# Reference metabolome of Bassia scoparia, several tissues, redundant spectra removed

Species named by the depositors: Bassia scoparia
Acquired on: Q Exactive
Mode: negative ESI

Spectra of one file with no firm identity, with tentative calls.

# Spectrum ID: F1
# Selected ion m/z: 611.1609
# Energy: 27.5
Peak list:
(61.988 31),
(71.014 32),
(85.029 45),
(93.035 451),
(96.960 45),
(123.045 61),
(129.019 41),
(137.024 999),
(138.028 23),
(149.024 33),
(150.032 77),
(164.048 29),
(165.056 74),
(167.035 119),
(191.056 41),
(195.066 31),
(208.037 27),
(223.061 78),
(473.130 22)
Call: Best ion formula, uncertain: C27H31O16-.
Peak formulas, by exact mass: m/z 223.061 C11H11O5- | m/z 191.056 C7H11O6- | m/z 167.035 C8H7O4- | m/z 165.056 C9H9O3- | m/z 137.024 C7H5O3- | m/z 129.019 C5H5O4- | m/z 123.045 C7H7O2- | m/z 93.035 C6H5O- | m/z 85.029 C4H5O2-

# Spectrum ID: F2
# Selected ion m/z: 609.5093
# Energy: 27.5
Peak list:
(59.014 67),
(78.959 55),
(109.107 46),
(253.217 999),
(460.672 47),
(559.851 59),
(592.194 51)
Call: Best ion formula, uncertain: C37H69O6-.

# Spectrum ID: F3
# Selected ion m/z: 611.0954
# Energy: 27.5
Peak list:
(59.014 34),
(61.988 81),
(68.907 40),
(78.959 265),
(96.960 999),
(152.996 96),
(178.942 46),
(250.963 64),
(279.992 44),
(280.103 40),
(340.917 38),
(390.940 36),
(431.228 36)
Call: Reads as inorganic or metal-containing ion.

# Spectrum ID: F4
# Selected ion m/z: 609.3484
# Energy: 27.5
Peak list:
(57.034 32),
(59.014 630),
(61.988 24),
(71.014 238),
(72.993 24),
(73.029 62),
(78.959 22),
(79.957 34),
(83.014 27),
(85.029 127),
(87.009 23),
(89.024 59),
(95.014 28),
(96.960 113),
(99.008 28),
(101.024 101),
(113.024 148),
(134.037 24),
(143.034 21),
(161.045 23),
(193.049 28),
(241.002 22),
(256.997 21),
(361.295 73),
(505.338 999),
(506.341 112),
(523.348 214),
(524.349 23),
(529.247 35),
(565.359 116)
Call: C29H53O13-; most likely C29H54O13 as [M-H]-. No structure assigned.
Peak formulas, by exact mass: m/z 565.359 C28H53O11- (loss of CO2) | m/z 523.348 C26H51O10- (loss of C3H2O3) | m/z 505.338 C26H49O9- | m/z 113.024 C5H5O3- | m/z 101.024 C4H5O3- | m/z 89.024 C3H5O3- | m/z 85.029 C4H5O2- | m/z 73.029 C3H5O2- | m/z 71.014 C3H3O2- | m/z 59.014 C2H3O2-

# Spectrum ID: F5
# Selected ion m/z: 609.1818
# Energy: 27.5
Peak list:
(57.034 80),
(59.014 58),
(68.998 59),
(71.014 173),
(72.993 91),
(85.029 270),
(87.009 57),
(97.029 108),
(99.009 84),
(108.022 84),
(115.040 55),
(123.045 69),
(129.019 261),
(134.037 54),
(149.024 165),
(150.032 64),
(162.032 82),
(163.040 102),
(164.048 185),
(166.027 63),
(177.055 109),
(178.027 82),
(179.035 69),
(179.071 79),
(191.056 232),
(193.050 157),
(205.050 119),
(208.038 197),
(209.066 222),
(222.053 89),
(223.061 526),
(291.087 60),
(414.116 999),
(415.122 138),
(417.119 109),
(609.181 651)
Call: Best ion formula, uncertain: C28H33O15-.
Peak formulas, by exact mass: m/z 609.181 C28H33O15- (precursor) | m/z 417.119 C21H21O9- | m/z 291.087 C15H15O6- | m/z 223.061 C11H11O5- | m/z 209.066 C7H13O7- | m/z 208.038 C10H8O5-• | m/z 205.050 C11H9O4- | m/z 193.050 C10H9O4- | m/z 191.056 C7H11O6- | m/z 179.071 C10H11O3- | m/z 179.035 C9H7O4- | m/z 177.055 C10H9O3- | m/z 164.048 C9H8O3-• | m/z 163.040 C9H7O3- | m/z 149.024 C8H5O3- | m/z 129.019 C5H5O4- | m/z 123.045 C7H7O2- | m/z 115.040 C5H7O3- | m/z 99.009 C4H3O3- | m/z 97.029 C5H5O2- | m/z 87.009 C3H3O3- | m/z 85.029 C4H5O2- | m/z 72.993 C2HO3- | m/z 71.014 C3H3O2- | m/z 68.998 C3HO2- | m/z 59.014 C2H3O2- | m/z 57.034 C3H5O-

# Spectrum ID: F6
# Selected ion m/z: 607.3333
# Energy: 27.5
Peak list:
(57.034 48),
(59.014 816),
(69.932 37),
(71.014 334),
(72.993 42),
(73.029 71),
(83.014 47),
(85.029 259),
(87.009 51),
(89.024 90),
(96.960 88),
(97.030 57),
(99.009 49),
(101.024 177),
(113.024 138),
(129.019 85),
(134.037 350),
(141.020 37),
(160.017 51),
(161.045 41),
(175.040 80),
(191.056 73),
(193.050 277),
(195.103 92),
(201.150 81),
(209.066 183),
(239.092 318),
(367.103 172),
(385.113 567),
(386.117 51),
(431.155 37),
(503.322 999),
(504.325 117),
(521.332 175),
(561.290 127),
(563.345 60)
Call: C29H51O13-; most likely C29H52O13 as [M-H]-. No structure assigned.
Peak formulas, by exact mass: m/z 563.345 C28H51O11- (loss of CO2) | m/z 503.322 C26H47O9- | m/z 239.092 C12H15O5- | m/z 209.066 C7H13O7- | m/z 201.150 C11H21O3- | m/z 195.103 C11H15O3- | m/z 193.050 C10H9O4- | m/z 175.040 C10H7O3- | m/z 161.045 C6H9O5- | m/z 134.037 C8H6O2-• | m/z 129.019 C5H5O4- | m/z 113.024 C5H5O3- | m/z 101.024 C4H5O3- | m/z 99.009 C4H3O3- | m/z 97.030 C5H5O2- | m/z 89.024 C3H5O3- | m/z 87.009 C3H3O3- | m/z 85.029 C4H5O2- | m/z 83.014 C4H3O2- | m/z 73.029 C3H5O2- | m/z 72.993 C2HO3- | m/z 71.014 C3H3O2- | m/z 59.014 C2H3O2- | m/z 57.034 C3H5O-

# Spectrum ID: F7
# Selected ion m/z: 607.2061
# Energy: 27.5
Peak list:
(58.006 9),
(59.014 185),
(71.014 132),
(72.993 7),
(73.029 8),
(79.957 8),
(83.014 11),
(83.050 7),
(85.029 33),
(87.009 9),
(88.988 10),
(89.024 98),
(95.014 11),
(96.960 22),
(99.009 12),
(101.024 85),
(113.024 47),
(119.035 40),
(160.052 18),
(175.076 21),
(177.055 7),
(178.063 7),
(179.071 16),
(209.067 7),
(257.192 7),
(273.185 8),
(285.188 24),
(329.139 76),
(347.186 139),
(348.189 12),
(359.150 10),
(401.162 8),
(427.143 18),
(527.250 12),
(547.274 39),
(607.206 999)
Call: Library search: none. No formula scored well. Small ions: 119.035 C4H7O4-, 113.024 C5H5O3-, 101.024 C4H5O3-, 99.009 C4H3O3-, 95.014 C5H3O2-, 89.024 C3H5O3-, 85.029 C4H5O2-, 83.014 C4H3O2-, 71.014 C3H3O2-, 59.014 C2H3O2-.

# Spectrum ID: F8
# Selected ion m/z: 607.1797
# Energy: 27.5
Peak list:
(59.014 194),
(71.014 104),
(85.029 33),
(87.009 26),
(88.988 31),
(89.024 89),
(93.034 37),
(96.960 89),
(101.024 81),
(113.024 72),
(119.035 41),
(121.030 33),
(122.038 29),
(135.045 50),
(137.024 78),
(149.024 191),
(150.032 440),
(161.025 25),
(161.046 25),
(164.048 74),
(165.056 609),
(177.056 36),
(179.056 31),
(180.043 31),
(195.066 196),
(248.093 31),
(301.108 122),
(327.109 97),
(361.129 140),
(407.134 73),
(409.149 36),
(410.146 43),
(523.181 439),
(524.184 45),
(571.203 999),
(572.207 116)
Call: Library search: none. No formula scored well. Mass differences fit HCl to 571.203. Small ions: 149.024 C8H5O3-, 137.024 C7H5O3-, 113.024 C5H5O3-, 101.024 C4H5O3-, 89.024 C3H5O3-, 71.014 C3H3O2-, 59.014 C2H3O2-.

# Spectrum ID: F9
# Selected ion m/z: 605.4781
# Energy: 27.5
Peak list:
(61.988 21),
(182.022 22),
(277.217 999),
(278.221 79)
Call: Best ion formula, uncertain: C37H65O6-.
Peak formulas, by exact mass: m/z 277.217 C18H29O2-

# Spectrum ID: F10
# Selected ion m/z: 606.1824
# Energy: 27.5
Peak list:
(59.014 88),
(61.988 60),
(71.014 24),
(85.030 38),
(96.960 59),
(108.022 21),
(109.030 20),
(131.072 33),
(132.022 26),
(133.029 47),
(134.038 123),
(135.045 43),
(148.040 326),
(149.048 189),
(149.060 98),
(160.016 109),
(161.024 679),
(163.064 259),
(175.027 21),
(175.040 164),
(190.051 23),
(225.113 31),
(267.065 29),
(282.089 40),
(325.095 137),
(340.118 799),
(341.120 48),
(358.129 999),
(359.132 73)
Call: Best ion formula, uncertain: C28H32NO14-.

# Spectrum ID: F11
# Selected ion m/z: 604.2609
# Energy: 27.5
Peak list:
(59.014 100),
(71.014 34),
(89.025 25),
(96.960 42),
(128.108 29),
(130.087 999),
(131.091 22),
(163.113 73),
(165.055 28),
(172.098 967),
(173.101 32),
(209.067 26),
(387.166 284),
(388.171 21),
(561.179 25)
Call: Best ion formula, uncertain: C27H42NO14-.
Peak formulas, by exact mass: m/z 387.166 C18H27O9- | m/z 172.098 C8H14NO3- | m/z 163.113 C11H15O- | m/z 130.087 C6H12NO2- | m/z 59.014 C2H3O2-

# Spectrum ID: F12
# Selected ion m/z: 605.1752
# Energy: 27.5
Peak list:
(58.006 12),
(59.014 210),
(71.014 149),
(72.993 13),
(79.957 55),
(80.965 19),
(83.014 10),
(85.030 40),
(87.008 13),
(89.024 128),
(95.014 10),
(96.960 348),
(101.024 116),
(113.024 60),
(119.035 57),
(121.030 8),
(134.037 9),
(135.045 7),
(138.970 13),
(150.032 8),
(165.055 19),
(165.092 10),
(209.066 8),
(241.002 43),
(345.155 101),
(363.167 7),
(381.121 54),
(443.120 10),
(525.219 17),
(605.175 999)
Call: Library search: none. No formula scored well. Small ions: 119.035 C4H7O4-, 113.024 C5H5O3-, 101.024 C4H5O3-, 89.024 C3H5O3-, 85.030 C4H5O2-, 71.014 C3H3O2-, 59.014 C2H3O2-.

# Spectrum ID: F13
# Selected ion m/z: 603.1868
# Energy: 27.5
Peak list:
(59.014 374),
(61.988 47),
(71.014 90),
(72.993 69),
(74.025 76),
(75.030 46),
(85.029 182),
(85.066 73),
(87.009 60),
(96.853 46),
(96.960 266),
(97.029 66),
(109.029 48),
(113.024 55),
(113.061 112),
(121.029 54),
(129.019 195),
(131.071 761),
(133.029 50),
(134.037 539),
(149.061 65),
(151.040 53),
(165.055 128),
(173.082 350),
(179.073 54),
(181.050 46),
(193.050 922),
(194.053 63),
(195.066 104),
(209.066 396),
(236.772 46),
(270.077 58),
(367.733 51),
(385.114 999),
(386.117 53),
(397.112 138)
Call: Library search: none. No formula scored well. Small ions: 151.040 C8H7O3-, 131.071 C6H11O3-, 113.061 C6H9O2-, 97.029 C5H5O2-, 87.009 C3H3O3-, 85.066 C5H9O-, 85.029 C4H5O2-, 74.025 C2H4NO2-, 72.993 C2HO3-, 71.014 C3H3O2-, 59.014 C2H3O2-.

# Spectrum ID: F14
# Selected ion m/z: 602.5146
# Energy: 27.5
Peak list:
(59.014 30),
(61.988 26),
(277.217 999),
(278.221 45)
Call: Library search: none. Ranked ion formulas (unconfirmed): C38H68NO4- 0.76.

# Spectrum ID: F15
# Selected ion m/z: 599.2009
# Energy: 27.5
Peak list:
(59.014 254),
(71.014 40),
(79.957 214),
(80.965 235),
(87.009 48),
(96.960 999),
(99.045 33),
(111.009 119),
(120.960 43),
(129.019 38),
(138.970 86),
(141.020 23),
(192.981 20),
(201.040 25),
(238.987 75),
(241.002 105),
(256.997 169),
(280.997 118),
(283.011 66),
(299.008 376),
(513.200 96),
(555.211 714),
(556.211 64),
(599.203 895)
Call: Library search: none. Ranked ion formulas (unconfirmed): C29H35N4O6S2- 0.10. Mass differences fit CO2 to 555.211. Small ions: 111.009 C5H3O3-, 59.014 C2H3O2-.

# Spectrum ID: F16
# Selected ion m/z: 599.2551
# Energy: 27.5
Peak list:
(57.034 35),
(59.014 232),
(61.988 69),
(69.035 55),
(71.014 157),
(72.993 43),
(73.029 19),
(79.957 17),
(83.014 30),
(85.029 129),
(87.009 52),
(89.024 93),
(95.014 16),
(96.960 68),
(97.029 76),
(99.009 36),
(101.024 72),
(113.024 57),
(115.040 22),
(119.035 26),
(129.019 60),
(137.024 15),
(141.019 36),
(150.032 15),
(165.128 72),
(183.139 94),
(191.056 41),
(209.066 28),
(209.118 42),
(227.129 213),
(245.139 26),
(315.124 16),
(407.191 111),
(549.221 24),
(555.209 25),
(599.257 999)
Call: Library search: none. Ranked ion formulas (unconfirmed): C30H39N4O7S- 0.12. Small ions: 137.024 C7H5O3-, 119.035 C4H7O4-, 115.040 C5H7O3-, 113.024 C5H5O3-, 101.024 C4H5O3-, 99.009 C4H3O3-, 97.029 C5H5O2-, 95.014 C5H3O2-, 89.024 C3H5O3-, 87.009 C3H3O3-, 85.029 C4H5O2-, 83.014 C4H3O2-, 73.029 C3H5O2-, 72.993 C2HO3-, 71.014 C3H3O2-, 69.035 C4H5O-, 59.014 C2H3O2-, 57.034 C3H5O-.
